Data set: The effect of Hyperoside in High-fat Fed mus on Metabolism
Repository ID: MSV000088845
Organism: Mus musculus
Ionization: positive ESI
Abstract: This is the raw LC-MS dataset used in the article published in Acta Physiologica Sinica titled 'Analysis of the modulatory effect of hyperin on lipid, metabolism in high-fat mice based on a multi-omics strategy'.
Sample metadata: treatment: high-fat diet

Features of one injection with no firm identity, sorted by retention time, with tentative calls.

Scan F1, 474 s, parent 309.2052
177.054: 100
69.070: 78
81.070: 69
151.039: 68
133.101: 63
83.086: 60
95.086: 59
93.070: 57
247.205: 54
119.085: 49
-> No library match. No formula scored well. Fragments with one fitting formula: 133.101 C10H13+, 119.085 C9H11+, 95.086 C7H11+, 93.070 C7H9+, 83.086 C6H11+, 81.070 C6H9+.

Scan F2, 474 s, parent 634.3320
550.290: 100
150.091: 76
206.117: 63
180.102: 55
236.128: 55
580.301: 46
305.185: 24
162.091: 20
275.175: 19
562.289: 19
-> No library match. Tentative formulas, best first: C32H48N3O10+ 0.14. Mass differences fit 3 H2O to 580.301. Fragments with one fitting formula: 150.091 C9H12NO+.

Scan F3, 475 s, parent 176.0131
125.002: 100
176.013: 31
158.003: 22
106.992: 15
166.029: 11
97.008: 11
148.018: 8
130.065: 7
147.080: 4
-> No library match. No formula scored well. Mass differences fit H2O to 158.003.

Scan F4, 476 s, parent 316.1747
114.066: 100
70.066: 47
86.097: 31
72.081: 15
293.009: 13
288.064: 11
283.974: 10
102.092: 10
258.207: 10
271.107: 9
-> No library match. No formula scored well. Fragments with one fitting formula: 114.066 C4H8N3O+, 102.092 C5H12NO+, 86.097 C5H12N+.

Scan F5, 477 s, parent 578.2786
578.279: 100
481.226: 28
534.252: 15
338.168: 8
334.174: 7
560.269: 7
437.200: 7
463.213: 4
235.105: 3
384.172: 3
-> Ion C25H41N5NaO9+, likely [M+Na]+ of C25H41N5O9; structure open. (p = 0.89).
Peak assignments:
m/z 235.105 C10H16N2NaO3+
m/z 334.174 C15H25N3NaO4+
m/z 338.168 C14H25N3NaO5+
m/z 384.172 C12H26N5O9+
m/z 437.200 C18H30N4NaO7+
m/z 481.226 C20H34N4NaO8+ (loss of C5H7NO)
m/z 560.269 C25H39N5NaO8+ (loss of H2O)
m/z 578.279 C25H41N5NaO9+ (precursor)

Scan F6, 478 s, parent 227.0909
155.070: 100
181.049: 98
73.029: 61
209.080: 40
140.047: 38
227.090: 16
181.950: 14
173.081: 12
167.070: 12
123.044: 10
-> Likely COc1cc(C(=O)CCO)cc(OC)c1O (C11H14O5, [M+H]+). Class: Organooxygen compounds. (p = 0.71).
Peak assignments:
m/z 73.029 C3H5O2+
m/z 123.044 C7H7O2+
m/z 140.047 C7H8O3+•
m/z 155.070 C8H11O3+ from *c1cc(OC)c(O)c(OC)c1
m/z 167.070 C9H11O3+ (loss of C2H4O2)
m/z 173.081 C8H13O4+ (loss of C3H2O)
m/z 181.049 C9H9O4+ (loss of C2H6O)
m/z 209.080 C11H13O4+ (loss of H2O)
m/z 227.090 C11H15O5+ (precursor)
Chance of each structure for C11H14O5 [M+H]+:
COc1cc(C(=O)CCO)cc(OC)c1O 71%
not listed 29%

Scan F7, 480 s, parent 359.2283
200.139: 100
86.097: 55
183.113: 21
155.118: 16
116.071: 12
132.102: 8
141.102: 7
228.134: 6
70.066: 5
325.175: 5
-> Tentatively Asn-Leu-Ile, CCC(C)C(NC(=O)C(CC(C)C)NC(=O)C(N)CC(N)=O)C(=O)O or a related isomer (C16H30N4O5, [M+H]+). (p = 0.52).
Peak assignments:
m/z 70.066 C4H8N+
m/z 86.097 C5H12N+
m/z 116.071 C5H10NO2+
m/z 132.102 C6H14NO2+
m/z 141.102 C7H13N2O+
m/z 155.118 C8H15N2O+
m/z 183.113 C9H15N2O2+
m/z 200.139 C9H18N3O2+
m/z 228.134 C10H18N3O3+

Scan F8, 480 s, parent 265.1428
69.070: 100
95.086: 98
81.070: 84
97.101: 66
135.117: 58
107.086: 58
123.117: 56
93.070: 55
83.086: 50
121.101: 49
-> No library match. No formula scored well. Fragments with one fitting formula: 135.117 C10H15+, 123.117 C9H15+, 121.101 C9H13+, 107.086 C8H11+, 97.101 C7H13+, 95.086 C7H11+, 93.070 C7H9+.

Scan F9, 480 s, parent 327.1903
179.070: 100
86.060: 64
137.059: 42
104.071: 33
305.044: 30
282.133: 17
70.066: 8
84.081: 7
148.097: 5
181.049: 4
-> Best ion formula, uncertain: C16H27N2O5+. This ion alone may not settle the call. (p = 0.83).
Peak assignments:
m/z 70.066 C4H8N+
m/z 84.081 C5H10N+
m/z 86.060 C4H8NO+
m/z 104.071 C4H10NO2+
m/z 137.059 C8H9O2+
m/z 148.097 C6H14NO3+
m/z 179.070 C10H11O3+
m/z 181.049 C9H9O4+
m/z 282.133 C14H20NO5+ (loss of C2H7N)

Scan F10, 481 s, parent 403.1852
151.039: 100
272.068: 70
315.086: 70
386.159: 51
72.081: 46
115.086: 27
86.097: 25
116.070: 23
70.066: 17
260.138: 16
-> Ion C21H27N2O6+, likely [M+H]+ of C21H26N2O6; structure open. (p = 0.82).
Peak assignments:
m/z 70.066 C4H8N+
m/z 72.081 C4H10N+
m/z 86.097 C5H12N+
m/z 115.086 C5H11N2O+
m/z 116.070 C5H10NO2+
m/z 151.039 C8H7O3+
m/z 272.068 C15H12O5+•
m/z 315.086 C17H15O6+ (loss of C4H12N2)
m/z 386.159 C21H24NO6+ (loss of NH3)

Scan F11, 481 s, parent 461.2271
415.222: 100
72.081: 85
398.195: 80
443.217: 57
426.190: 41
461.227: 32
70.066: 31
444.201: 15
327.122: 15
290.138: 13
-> Ion C24H33N2O7+, likely [M+H]+ of C24H32N2O7; structure open. (p = 0.89).
Peak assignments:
m/z 70.066 C4H8N+
m/z 72.081 C4H10N+
m/z 290.138 C16H20NO4+
m/z 327.122 C19H19O5+
m/z 398.195 C23H28NO5+ (loss of CH5NO2)
m/z 415.222 C23H31N2O5+ (loss of CH2O2)
m/z 426.190 C24H28NO6+ (loss of H2O + NH3)
m/z 443.217 C24H31N2O6+ (loss of H2O)
m/z 444.201 C24H30NO7+ (loss of NH3)
m/z 461.227 C24H33N2O7+ (precursor)

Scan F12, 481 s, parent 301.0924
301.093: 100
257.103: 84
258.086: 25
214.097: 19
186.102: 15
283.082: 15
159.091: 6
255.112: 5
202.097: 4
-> Tentatively 2-(7,8-dimethyl-2,4-dioxobenzo[g]pteridin-10-yl)acetic acid, Cc1cc2nc3c(=O)[nH]c(=O)nc-3n(CC(=O)O)c2cc1C or a related isomer (C14H12N4O4, [M+H]+). (p = 0.50).
Peak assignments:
m/z 159.091 C10H11N2+
m/z 186.102 C11H12N3+
m/z 202.097 C11H12N3O+ (loss of C3HNO3)
m/z 214.097 C12H12N3O+ (loss of C2HNO3)
m/z 257.103 C13H13N4O2+ (loss of CO2)
m/z 283.082 C14H11N4O3+ (loss of H2O)
m/z 301.093 C14H13N4O4+ (precursor)
Chance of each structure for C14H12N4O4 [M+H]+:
2-(7,8-dimethyl-2,4-dioxobenzo[g]pteridin-10-yl)acetic acid, Cc1cc2nc3c(=O)[nH]c(=O)nc-3n(CC(=O)O)c2cc1C 33%
not listed 67%

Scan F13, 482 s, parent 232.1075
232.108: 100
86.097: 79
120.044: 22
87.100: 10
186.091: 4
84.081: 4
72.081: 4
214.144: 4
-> Best ion formula, uncertain: C12H14N3O2+. This spectrum alone may not be enough to confirm it.

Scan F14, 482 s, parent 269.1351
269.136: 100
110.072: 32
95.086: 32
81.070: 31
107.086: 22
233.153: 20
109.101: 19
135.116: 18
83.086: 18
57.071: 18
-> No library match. No formula scored well. Fragments with one fitting formula: 110.072 C5H8N3+, 109.101 C8H13+, 107.086 C8H11+, 95.086 C7H11+, 83.086 C6H11+, 81.070 C6H9+.

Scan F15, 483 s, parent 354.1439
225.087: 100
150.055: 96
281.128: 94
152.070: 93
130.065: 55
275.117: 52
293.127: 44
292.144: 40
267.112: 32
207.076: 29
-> Tentatively Cc1ncc(CO)c(C2NC(C(=O)O)Cc3c2[nH]c2ccccc32)c1O or a related isomer (C19H19N3O4, [M+H]+). (p = 0.50).
Peak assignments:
m/z 130.065 C9H8N+
m/z 150.055 C8H8NO2+
m/z 152.070 C8H10NO2+
m/z 207.076 C10H11N2O3+
m/z 225.087 C10H13N2O4+
m/z 267.112 C16H15N2O2+ (loss of C3H5NO2)
m/z 275.117 C18H15N2O+ (loss of CH5NO3)
m/z 281.128 C17H17N2O2+ (loss of C2H3NO2)
m/z 292.144 C18H18N3O+ (loss of CH2O3)
m/z 293.127 C18H17N2O2+ (loss of CH3NO2)
Chance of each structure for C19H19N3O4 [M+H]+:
Cc1ncc(CO)c(C2NC(C(=O)O)Cc3c2[nH]c2ccccc32)c1O 40%
Cc1ncc(CO)c(C=NC(Cc2c[nH]c3ccccc23)C(=O)O)c1O 5%
O=C(O)C1=CC(=CC=NC(Cc2c[nH]c3ccccc23)C(=O)O)CCN1 4%
not listed 51%

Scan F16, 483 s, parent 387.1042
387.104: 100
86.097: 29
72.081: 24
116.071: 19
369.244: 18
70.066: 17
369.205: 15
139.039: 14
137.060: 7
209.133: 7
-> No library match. No formula scored well. Fragments with one fitting formula: 139.039 C7H7O3+, 137.060 C8H9O2+, 116.071 C5H10NO2+, 86.097 C5H12N+.

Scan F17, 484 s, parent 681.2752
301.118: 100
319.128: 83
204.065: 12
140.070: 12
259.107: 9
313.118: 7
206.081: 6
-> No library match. Tentative formulas, best first: C34H41N4O11+ 0.09. Fragments with one fitting formula: 140.070 C7H10NO2+.

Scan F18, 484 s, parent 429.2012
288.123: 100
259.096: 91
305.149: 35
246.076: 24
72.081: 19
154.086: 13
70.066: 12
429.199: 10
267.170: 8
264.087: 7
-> Best ion formula, uncertain: C23H29N2O6+. (p = 0.78).
Peak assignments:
m/z 70.066 C4H8N+
m/z 72.081 C4H10N+
m/z 154.086 C8H12NO2+
m/z 246.076 C13H12NO4+
m/z 259.096 C15H15O4+
m/z 264.087 C13H14NO5+
m/z 267.170 C14H23N2O3+
m/z 288.123 C16H18NO4+
m/z 305.149 C16H21N2O4+
m/z 429.199 C23H29N2O6+ (precursor)

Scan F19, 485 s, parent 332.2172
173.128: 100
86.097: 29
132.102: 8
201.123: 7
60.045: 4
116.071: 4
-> Tentatively Ser-Ile-Leu, CCC(C)C(NC(=O)C(N)CO)C(=O)NC(CC(C)C)C(=O)O or a related isomer (C15H29N3O5, [M+H]+). (p = 0.51).
Peak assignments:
m/z 60.045 C2H6NO+
m/z 86.097 C5H12N+
m/z 116.071 C5H10NO2+
m/z 132.102 C6H14NO2+
m/z 173.128 C8H17N2O2+
m/z 201.123 C9H17N2O3+
Chance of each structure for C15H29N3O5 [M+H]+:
Ser-Ile-Ile, CCC(C)C(NC(=O)C(NC(=O)C(N)CO)C(C)CC)C(=O)O 16%
Ser-Ile-Leu, CCC(C)C(NC(=O)C(N)CO)C(=O)NC(CC(C)C)C(=O)O 10%
Ser-Leu-Leu, CC(C)CC(NC(=O)C(CC(C)C)NC(=O)C(N)CO)C(=O)O 4%
Ser-Leu-Ile, CCC(C)C(NC(=O)C(CC(C)C)NC(=O)C(N)CO)C(=O)O 4%
not listed 66%

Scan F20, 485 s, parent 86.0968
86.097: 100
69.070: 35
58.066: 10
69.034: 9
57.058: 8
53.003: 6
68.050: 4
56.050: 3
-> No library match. No formula scored well. Mass differences fit NH3 to 69.070, C2H4 to 58.066.

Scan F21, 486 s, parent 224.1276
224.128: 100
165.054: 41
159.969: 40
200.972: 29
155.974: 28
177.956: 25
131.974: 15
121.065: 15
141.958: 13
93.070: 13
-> Best ion formula, uncertain: C12H18NO3+.

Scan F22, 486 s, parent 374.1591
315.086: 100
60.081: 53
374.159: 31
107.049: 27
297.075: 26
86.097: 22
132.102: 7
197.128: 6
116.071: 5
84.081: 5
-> Ion C20H24NO6+, likely [M+H]+ of C20H23NO6; structure open. (p = 0.71).
Peak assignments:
m/z 60.081 C3H10N+
m/z 84.081 C5H10N+
m/z 86.097 C5H12N+
m/z 107.049 C7H7O+
m/z 116.071 C5H10NO2+
m/z 132.102 C6H14NO2+
m/z 297.075 C17H13O5+ (loss of C3H11NO)
m/z 315.086 C17H15O6+ (loss of C3H9N)
m/z 374.159 C20H24NO6+ (precursor)

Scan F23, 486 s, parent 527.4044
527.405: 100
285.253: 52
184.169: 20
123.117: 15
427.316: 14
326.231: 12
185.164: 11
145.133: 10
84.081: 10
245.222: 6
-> Ion C29H55N2O6+, likely [M+H]+ of C29H54N2O6; structure open. (p = 0.73).
Peak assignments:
m/z 84.081 C5H10N+
m/z 123.117 C9H15+
m/z 145.133 C7H17N2O+
m/z 184.169 C11H22NO+
m/z 185.164 C10H21N2O+
m/z 245.222 C13H29N2O2+
m/z 285.253 C16H33N2O2+
m/z 427.316 C23H43N2O5+
m/z 527.405 C29H55N2O6+ (precursor)

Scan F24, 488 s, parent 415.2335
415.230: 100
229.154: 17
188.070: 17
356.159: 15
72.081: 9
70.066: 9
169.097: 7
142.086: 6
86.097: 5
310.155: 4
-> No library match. No formula scored well. Fragments with one fitting formula: 169.097 C8H13N2O2+, 142.086 C7H12NO2+, 86.097 C5H12N+.

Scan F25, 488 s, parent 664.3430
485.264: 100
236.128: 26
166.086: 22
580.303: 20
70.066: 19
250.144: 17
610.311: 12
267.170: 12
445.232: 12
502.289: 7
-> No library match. Tentative formulas, best first: C33H50N3O11+ 0.19. Mass differences fit 3 H2O to 610.311.

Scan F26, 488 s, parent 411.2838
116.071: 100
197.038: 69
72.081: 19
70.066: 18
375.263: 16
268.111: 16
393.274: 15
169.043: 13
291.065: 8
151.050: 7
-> Best ion formula, uncertain: C22H39N2O5+. (p = 0.63).
Peak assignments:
m/z 70.066 C4H8N+
m/z 72.081 C4H10N+
m/z 116.071 C5H10NO2+
m/z 151.050 C7H7N2O2+
m/z 375.263 C22H35N2O3+ (loss of 2 H2O)
m/z 393.274 C22H37N2O4+ (loss of H2O)

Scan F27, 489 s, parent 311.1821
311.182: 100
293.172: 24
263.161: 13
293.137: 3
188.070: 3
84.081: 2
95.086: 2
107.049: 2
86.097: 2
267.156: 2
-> Best ion formula, uncertain: C15H28NaO5+. (p = 0.78).
Peak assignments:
m/z 95.086 C7H11+
m/z 107.049 C7H7O+
m/z 263.161 C14H24NaO3+ (loss of CH4O2)
m/z 267.156 C13H24NaO4+ (loss of C2H4O)
m/z 293.172 C15H26NaO4+ (loss of H2O)
m/z 311.182 C15H28NaO5+ (precursor)

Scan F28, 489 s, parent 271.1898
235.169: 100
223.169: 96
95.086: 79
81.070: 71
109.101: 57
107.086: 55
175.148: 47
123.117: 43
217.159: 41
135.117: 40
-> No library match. No formula scored well. Mass differences fit 2 H2O to 235.169, 3 H2O to 217.159. Fragments with one fitting formula: 135.117 C10H15+, 123.117 C9H15+, 109.101 C8H13+, 107.086 C8H11+, 95.086 C7H11+, 81.070 C6H9+.

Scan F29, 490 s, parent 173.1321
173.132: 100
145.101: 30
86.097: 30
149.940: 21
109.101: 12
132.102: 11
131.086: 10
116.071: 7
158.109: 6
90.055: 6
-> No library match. No formula scored well. Mass differences fit C2H4 to 145.101, C3H6 to 131.086. Fragments with one fitting formula: 145.101 C11H13+, 131.086 C10H11+, 109.101 C8H13+.

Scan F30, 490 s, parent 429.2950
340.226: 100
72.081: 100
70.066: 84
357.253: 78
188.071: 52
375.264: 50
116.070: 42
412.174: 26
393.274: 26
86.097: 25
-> Ion C22H41N2O6+, likely [M+H]+ of C22H40N2O6; structure open. (p = 0.87).
Peak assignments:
m/z 70.066 C4H8N+
m/z 72.081 C4H10N+
m/z 86.097 C5H12N+
m/z 116.070 C5H10NO2+
m/z 188.071 C11H10NO2+
m/z 340.226 C22H30NO2+ (loss of H11NO4)
m/z 357.253 C22H33N2O2+ (loss of H8O4)
m/z 375.264 C22H35N2O3+ (loss of 3 H2O)
m/z 393.274 C22H37N2O4+ (loss of 2 H2O)
